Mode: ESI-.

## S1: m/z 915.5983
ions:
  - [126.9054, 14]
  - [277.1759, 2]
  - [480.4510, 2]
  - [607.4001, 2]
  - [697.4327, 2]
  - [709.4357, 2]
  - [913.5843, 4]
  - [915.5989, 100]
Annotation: Ion formula probably C56H83O10-. A better scan would help confirm this. It comes off at 11.0 min.

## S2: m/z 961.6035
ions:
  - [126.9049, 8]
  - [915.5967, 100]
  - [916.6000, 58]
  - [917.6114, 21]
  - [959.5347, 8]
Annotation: Ion formula probably C50H90O15P-. It comes off at 11.1 min.
Peaks:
  915.5967 C49H88O13P- (loss of CH2O2)
  917.6114 C49H90O13P- (loss of CO2)

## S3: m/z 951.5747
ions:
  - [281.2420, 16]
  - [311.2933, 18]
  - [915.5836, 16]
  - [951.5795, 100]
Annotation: Ion formula probably C56H84ClO10-. Another ion of the same compound would help confirm this. It comes off at 11.1 min.

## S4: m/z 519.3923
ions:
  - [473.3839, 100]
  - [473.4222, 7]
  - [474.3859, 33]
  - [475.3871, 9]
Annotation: Ion formula probably C28H55O8-. A better scan would help confirm this. It comes off at 11.1 min.
Peaks:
  473.3839 C27H53O6- (loss of CH2O2)

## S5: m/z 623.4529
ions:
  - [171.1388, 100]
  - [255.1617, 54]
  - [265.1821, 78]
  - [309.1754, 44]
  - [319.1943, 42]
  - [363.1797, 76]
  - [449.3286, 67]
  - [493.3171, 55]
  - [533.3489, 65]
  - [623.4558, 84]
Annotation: Ion formula probably C36H63O8-. A better scan would help confirm this. It comes off at 11.2 min.

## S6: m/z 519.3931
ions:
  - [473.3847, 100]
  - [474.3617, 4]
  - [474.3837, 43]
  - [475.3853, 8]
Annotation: Ion formula probably C28H55O8-. It comes off at 11.2 min.
Peaks:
  473.3847 C27H53O6- (loss of CH2O2)

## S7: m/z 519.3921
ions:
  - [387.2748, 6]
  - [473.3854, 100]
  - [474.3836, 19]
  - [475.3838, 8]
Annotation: Ion formula probably C28H55O8-. A better scan would help confirm this. It comes off at 11.2 min.
Peaks:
  387.2748 C21H39O6-
  473.3854 C27H53O6- (loss of CH2O2)

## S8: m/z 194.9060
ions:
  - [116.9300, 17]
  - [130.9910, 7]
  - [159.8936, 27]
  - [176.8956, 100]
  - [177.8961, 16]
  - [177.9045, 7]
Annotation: Reads as inorganic or metal-containing ion. It comes off at 11.9 min.

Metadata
Species: Asparagopsis taxiformis
Acquired on: Bruker timsTOF
Sampling year: 2022
Time: Fall
Material: gametophyte thalli
Extract: crude extract
Study: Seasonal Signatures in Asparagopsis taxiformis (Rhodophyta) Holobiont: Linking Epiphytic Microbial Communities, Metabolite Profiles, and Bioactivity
